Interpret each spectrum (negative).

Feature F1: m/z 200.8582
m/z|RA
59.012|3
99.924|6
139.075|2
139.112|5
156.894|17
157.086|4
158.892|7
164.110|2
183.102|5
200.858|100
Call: Reads as inorganic or metal-containing ion. The spectrum may be mixed. Elutes at 23.0 min. Collision energy 21.5.

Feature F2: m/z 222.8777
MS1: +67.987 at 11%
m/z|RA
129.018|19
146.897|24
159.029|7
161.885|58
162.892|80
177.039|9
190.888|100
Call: Reads as inorganic or metal-containing ion. Elutes at 23.0 min. Collision energy 21.5.

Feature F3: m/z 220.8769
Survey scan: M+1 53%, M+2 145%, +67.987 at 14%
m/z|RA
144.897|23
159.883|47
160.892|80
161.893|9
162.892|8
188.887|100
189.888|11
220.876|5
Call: Reads as inorganic or metal-containing ion. Elutes at 23.0 min. Collision energy 21.5.

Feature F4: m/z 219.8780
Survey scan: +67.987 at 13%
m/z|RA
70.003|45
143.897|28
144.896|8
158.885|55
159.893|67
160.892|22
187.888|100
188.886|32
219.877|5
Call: Reads as inorganic or metal-containing ion. Elutes at 23.0 min. Collision energy 21.5.

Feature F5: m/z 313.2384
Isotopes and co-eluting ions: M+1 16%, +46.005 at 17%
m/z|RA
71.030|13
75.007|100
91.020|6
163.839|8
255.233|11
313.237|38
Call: C18H33O4-; most likely C18H34O4 as [M-H]-. No structure assigned. Some main peaks are unassigned, so the spectrum may be mixed. Elutes at 23.0 min. Collision energy 21.5.

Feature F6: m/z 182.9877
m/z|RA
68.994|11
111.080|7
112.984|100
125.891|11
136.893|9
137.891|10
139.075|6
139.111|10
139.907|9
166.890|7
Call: Reads as inorganic or metal-containing ion. The spectrum may be mixed. Elutes at 23.0 min. Collision energy 21.5.

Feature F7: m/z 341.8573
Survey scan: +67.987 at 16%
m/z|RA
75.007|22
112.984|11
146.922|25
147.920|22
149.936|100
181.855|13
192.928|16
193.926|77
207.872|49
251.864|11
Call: Reads as inorganic or metal-containing ion. Elutes at 23.0 min. Collision energy 21.5.

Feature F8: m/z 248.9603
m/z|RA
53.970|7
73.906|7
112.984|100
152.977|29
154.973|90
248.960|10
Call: Reads as inorganic or metal-containing ion. Elutes at 23.0 min. Collision energy 21.5.

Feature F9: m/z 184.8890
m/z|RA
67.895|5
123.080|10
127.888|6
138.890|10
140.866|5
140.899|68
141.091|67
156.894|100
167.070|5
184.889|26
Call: Neutral losses: CO to 156.894, CO2 to 140.899. Formula: undetermined. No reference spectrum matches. The spectrum may be mixed. Elutes at 23.0 min. Collision energy 21.5.

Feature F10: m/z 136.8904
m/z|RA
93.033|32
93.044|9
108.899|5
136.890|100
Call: Reads as inorganic or metal-containing ion. A better scan would help confirm this. The spectrum may be mixed. Elutes at 23.0 min. Collision energy 21.5.

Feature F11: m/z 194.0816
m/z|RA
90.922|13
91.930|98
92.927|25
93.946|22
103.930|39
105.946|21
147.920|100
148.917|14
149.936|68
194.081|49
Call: Reads as inorganic or metal-containing ion. The spectrum may be mixed. Elutes at 23.1 min. Collision energy 21.5.

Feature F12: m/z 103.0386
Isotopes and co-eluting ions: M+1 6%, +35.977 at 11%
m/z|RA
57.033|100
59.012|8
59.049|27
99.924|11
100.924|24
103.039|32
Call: Neutral losses: CO2 to 59.049, CH2O2 to 57.033. Formula: undetermined. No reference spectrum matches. Elutes at 23.1 min. Collision energy 21.5.

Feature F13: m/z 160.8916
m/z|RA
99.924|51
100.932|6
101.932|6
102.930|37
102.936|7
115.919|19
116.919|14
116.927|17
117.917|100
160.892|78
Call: Reads as inorganic or metal-containing ion. The spectrum may be mixed. Elutes at 23.1 min. Collision energy 21.5.

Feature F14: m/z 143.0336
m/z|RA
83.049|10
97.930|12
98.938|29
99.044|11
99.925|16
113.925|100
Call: Reads as inorganic or metal-containing ion. The spectrum may be mixed. Elutes at 23.1 min. Collision energy 21.5.

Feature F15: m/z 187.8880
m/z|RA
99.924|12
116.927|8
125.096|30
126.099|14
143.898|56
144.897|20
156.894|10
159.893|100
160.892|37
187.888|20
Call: Reads as inorganic or metal-containing ion. Elutes at 23.1 min. Collision energy 21.5.

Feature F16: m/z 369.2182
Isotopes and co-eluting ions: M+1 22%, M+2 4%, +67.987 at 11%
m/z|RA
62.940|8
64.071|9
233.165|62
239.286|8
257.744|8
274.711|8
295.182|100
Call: Tentative composition C22H29N2O3-. A better scan would help confirm this. Elutes at 23.1 min. Collision energy 21.5.
Peak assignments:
- m/z 233.165 C14H21N2O-
- m/z 295.182 C19H23N2O- (loss of C3H6O2)

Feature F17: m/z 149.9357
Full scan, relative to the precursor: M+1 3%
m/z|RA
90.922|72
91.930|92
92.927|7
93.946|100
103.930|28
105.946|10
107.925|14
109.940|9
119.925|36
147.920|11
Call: Reads as inorganic or metal-containing ion. Elutes at 23.1 min. Collision energy 21.5.

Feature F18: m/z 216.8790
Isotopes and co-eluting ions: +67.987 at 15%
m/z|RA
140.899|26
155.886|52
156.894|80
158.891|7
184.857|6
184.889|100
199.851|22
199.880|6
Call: Reads as inorganic or metal-containing ion. Elutes at 23.1 min. Collision energy 21.5.

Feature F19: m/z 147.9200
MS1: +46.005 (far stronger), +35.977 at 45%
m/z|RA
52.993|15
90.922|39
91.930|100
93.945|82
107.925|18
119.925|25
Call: Reads as inorganic or metal-containing ion. Elutes at 23.1 min. Collision energy 21.5.

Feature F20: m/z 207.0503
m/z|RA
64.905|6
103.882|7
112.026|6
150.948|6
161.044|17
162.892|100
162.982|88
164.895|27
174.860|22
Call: Reads as inorganic or metal-containing ion. The spectrum may be mixed. Elutes at 23.1 min. Collision energy 21.5.

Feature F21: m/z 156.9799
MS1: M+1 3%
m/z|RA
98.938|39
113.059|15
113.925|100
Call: Reads as inorganic or metal-containing ion. Elutes at 23.1 min. Collision energy 21.5.

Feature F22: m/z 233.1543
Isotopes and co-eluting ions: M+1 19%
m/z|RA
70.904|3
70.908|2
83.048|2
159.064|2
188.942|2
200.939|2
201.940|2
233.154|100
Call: Reads as inorganic or metal-containing ion. A better scan would help confirm this. Elutes at 23.1 min. Collision energy 21.5.

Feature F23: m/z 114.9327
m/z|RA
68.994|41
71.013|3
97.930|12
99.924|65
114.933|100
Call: Reads as inorganic or metal-containing ion. A better scan would help confirm this. The spectrum may be mixed. Elutes at 23.1 min. Collision energy 21.5.

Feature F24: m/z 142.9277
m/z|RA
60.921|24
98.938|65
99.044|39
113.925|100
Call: Reads as inorganic or metal-containing ion. The spectrum may be mixed. Elutes at 23.1 min. Collision energy 21.5.

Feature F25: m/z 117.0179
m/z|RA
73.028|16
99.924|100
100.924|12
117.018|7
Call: Reads as inorganic or metal-containing ion. The spectrum may be mixed. Elutes at 23.1 min. Collision energy 21.5.

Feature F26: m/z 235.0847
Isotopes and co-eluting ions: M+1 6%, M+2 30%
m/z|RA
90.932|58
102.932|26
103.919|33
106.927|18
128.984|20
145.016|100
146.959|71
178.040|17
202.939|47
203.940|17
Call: Reads as inorganic or metal-containing ion. A better scan would help confirm this. Elutes at 23.1 min. Collision energy 21.5.

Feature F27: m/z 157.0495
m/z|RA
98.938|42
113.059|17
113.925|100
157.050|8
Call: Reads as inorganic or metal-containing ion. The spectrum may be mixed. Elutes at 23.1 min. Collision energy 21.5.

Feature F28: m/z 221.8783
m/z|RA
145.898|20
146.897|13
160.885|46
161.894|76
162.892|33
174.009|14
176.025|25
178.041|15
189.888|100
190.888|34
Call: Reads as inorganic or metal-containing ion. Elutes at 23.1 min. Collision energy 21.5.

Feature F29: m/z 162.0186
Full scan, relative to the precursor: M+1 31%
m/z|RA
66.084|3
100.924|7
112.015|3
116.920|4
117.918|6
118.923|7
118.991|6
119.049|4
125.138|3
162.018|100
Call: Reads as inorganic or metal-containing ion. Elutes at 23.1 min. Collision energy 21.5.

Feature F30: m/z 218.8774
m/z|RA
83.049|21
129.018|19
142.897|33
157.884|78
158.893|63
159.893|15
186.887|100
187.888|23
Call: Reads as inorganic or metal-containing ion. The spectrum may be mixed. Elutes at 23.1 min. Collision energy 21.5.

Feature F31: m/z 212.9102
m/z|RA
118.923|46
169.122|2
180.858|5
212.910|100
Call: Reads as inorganic or metal-containing ion. Elutes at 23.1 min. Collision energy 21.5.

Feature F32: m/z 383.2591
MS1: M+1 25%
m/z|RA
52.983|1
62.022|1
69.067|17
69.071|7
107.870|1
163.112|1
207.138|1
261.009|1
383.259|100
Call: Ion formula C25H35O3-; adduct and structure open. A better scan would help confirm this. Elutes at 23.1 min. Collision energy 21.5.

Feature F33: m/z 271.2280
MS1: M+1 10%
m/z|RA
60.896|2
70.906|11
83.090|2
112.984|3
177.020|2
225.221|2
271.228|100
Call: Tentative composition C16H31O3-. Elutes at 23.1 min. Collision energy 21.5.

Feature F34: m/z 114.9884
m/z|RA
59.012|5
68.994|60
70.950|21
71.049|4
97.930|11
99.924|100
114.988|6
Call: Reads as inorganic or metal-containing ion. A better scan would help confirm this. The spectrum may be mixed. Elutes at 23.1 min. Collision energy 21.5.

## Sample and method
Sample origin: Solanum lycopersicum
Mass spectrometer: Thermo Q Exactive Plus Orbitrap
Sample: treatment: hypoxia (48 h waterlogging); extract: isopropanol/chloroform/methanol lipid extraction; strain: Moneymaker; method: C30 reversed phase, negative mode; material: roots; chromatography: Reversed phase; Thermo Accucore C30 (150 x 2.1mm,2.6um)
Title: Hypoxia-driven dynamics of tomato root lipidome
